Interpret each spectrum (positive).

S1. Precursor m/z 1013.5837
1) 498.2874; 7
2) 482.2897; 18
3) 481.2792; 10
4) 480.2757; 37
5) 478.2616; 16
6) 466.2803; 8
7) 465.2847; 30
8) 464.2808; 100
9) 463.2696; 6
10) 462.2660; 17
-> Tentative composition C52H89N2O13S2+. This ion alone may not settle the call. RT 4.3 min.

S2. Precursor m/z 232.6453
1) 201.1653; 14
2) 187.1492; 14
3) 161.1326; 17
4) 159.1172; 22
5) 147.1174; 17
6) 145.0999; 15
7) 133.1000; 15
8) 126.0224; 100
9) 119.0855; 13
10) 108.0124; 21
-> No formula scored well. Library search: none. RT 4.5 min.

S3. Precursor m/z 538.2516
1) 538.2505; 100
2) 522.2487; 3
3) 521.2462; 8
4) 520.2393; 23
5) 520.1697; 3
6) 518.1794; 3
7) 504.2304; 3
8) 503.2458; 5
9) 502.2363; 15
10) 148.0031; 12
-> Precursor loses 2 H2O to 502.2363. Formula candidates: C27H42NO6P2+ (score 0.73, explains 72%); C29H36N3O7+ (score 0.27, explains 62%). The first would be C27H41NO6P2 as [M+H]+. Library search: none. RT 4.7 min.

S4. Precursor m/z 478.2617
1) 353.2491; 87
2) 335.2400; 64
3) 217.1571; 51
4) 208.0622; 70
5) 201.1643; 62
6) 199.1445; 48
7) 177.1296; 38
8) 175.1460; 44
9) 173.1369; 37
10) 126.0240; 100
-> C26H40NO5S+; most likely C26H43NO7S as [M+H-2H2O]+. No structure assigned. Likely class: Steroids and steroid derivatives. RT 4.8 min.

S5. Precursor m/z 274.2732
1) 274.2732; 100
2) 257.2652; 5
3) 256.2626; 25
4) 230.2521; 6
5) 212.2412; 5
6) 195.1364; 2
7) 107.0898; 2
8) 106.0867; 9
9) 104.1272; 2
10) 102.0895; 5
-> Precursor loses H2O to 256.2626. C16H36NO2+; most likely C16H35NO2 as [M+H]+. No structure assigned. A better scan would help confirm this. RT 4.8 min.

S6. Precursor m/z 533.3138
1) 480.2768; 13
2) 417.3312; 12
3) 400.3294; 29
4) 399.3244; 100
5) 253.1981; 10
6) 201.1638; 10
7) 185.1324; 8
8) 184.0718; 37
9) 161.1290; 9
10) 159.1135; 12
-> No formula scored well. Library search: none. RT 4.8 min.

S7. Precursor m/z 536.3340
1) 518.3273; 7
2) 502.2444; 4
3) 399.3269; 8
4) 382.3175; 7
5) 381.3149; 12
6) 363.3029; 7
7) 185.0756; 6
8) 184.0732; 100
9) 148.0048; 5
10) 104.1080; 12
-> Tentative composition C26H51NO8P+. Likely class: Glycerophospholipids. RT 4.9 min.

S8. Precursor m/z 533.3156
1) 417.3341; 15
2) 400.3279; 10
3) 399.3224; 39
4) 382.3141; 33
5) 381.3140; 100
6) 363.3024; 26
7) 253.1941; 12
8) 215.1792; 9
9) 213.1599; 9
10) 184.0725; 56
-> No formula scored well. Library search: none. RT 5.0 min.

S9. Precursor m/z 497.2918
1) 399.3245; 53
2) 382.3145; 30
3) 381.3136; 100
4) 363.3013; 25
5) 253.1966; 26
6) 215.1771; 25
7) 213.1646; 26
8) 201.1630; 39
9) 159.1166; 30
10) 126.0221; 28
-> The ion is C27H45O6S+. Likely class: Steroids and steroid derivatives. RT 5.0 min.

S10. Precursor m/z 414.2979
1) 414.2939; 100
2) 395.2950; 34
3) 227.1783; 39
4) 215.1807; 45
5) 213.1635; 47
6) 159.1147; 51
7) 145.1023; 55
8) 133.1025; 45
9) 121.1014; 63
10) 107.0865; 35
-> By mass alone: 121.1014 C9H13+, 107.0865 C8H11+. No formula scored well. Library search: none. RT 5.1 min.

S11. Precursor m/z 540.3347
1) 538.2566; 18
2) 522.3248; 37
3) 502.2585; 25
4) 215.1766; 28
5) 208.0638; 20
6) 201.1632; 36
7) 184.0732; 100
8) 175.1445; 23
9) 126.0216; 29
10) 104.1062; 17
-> Precursor loses H2O to 522.3248. By mass alone: 104.1062 C5H14NO+. Often a marker: 104.1062 (choline); isomers are possible. No formula scored well. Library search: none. RT 5.1 min.

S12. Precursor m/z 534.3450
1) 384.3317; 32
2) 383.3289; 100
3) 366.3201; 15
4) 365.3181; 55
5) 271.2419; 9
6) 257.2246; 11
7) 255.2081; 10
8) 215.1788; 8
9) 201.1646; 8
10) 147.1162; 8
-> Tentative composition C27H52NO7S+. RT 5.4 min.

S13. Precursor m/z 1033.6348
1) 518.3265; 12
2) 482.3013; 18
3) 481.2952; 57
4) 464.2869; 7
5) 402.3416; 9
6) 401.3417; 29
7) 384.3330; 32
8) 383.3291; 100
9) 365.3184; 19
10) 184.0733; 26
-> Tentative composition C54H97O14S2+. RT 5.5 min.

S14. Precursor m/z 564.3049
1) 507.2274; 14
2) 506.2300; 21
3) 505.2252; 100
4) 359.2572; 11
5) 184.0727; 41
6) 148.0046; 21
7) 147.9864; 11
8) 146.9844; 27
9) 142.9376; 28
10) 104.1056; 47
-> Tentative composition C28H48NNaO7P+. RT 5.6 min.

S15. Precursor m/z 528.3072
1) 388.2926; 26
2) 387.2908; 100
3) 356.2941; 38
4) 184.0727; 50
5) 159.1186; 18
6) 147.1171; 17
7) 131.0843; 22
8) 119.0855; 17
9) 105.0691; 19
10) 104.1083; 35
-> Precursor loses C2H8NO4P to 387.2908. Tentative composition C27H47NO7P+. RT 5.9 min.

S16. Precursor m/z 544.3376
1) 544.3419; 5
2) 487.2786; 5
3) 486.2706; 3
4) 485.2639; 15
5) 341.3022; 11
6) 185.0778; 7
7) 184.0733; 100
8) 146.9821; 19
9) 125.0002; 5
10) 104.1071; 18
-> Precursor loses C3H9N to 485.2639. Likely the lipid LPC 20:4 (C28H50NO7P, [M+H]+). RT 6.3 min.

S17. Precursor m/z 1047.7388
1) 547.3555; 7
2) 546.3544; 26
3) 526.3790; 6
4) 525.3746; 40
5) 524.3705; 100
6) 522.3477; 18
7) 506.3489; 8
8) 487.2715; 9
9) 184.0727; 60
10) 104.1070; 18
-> The ion is C52H109N2O14P2+. Some main peaks are unassigned, so the spectrum may be mixed. RT 6.5 min.

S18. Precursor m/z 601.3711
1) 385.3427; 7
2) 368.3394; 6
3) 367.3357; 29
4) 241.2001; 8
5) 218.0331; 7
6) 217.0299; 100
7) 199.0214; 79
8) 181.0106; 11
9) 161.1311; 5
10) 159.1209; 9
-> C33H54NaO8+; most likely C33H54O8 as [M+Na]+. No structure assigned. Likely class: Steroids and steroid derivatives. RT 6.6 min.

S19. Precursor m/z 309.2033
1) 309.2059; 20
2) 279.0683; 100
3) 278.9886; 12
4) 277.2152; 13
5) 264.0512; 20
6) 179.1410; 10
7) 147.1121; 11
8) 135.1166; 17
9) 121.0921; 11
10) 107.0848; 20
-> Tentative composition C16H30NaO4+. A better scan would help confirm this. Some main peaks are unassigned, so the spectrum may be mixed. RT 6.7 min.

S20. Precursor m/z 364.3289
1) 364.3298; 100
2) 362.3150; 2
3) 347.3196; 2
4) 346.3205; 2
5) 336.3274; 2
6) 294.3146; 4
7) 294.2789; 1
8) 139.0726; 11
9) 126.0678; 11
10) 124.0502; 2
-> Precursor loses H2O to 346.3205. Formula candidates: C22H42N3O+ (score 0.70, explains 65%). The first would be C22H41N3O as [M+H]+. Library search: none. RT 6.8 min.

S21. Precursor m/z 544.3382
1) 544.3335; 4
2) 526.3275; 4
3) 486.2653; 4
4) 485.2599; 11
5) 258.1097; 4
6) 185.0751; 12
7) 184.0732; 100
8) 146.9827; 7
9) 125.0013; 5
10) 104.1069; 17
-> Likely the lipid LPC 20:4 (C28H50NO7P, [M+H]+). RT 6.9 min.

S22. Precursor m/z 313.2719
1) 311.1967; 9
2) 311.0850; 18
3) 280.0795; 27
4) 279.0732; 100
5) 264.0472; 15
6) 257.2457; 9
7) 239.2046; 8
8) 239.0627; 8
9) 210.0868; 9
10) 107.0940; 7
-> The ion is C19H37O3+. A better scan would help confirm this. Some main peaks are unassigned, so the spectrum may be mixed. RT 7.1 min.

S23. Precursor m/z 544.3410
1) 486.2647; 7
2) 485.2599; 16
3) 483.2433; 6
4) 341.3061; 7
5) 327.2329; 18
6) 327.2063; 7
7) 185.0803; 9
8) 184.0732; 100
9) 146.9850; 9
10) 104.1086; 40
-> Likely the lipid LPC 20:4 (C28H50NO7P, [M+H]+). RT 7.7 min.

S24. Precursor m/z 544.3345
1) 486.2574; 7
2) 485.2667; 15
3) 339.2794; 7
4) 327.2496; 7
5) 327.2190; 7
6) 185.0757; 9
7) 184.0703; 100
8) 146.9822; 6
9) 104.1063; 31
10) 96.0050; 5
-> Precursor loses C3H9N to 485.2667. C28H51NO7P+; most likely C28H50NO7P as [M+H]+. No structure assigned. RT 7.8 min.

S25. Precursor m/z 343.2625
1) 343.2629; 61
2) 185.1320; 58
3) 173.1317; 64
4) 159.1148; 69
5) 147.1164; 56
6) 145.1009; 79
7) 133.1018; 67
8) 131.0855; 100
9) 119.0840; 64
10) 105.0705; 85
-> Tentatively the lipid FA 22:6 methyl ester (C23H34O2, [M+H]+). RT 7.9 min.

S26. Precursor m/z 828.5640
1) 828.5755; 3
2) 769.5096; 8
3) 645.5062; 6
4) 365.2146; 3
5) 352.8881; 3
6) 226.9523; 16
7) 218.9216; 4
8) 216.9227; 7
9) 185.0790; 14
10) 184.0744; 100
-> Tentative composition C43H84NNaO10P+. A better scan would help confirm this. RT 8.6 min.

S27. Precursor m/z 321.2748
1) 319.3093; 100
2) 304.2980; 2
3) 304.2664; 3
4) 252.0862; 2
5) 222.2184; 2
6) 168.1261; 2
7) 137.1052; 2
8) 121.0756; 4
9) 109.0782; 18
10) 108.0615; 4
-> Tentative composition C19H38NaO2+. This ion alone may not settle the call. Some main peaks are unassigned, so the spectrum may be mixed. RT 8.8 min.

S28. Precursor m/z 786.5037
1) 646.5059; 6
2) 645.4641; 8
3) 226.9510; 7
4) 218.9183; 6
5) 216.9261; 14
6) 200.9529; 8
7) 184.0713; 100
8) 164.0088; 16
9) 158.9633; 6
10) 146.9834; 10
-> Tentative composition C43H74NNaO8P+. Likely class: Glycerophospholipids. A better scan would help confirm this. RT 8.9 min.

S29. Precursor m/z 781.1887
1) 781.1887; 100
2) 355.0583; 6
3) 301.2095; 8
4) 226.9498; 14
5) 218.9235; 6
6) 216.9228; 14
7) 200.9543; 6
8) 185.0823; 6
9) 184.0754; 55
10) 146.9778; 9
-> Likely siloxane background ion. A better scan would help confirm this. RT 9.0 min.

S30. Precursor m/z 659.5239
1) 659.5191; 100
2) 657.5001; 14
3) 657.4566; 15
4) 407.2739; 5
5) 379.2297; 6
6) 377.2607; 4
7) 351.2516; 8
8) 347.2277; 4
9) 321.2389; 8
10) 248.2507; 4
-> The ion is C39H72NaO6+. A better scan would help confirm this. RT 9.3 min.

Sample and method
Source given for the study: animalia
MS platform: maXis
Preparation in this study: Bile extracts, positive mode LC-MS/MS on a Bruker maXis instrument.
Material: bile
Method: positive mode LC-MS/MS, maXis
Project: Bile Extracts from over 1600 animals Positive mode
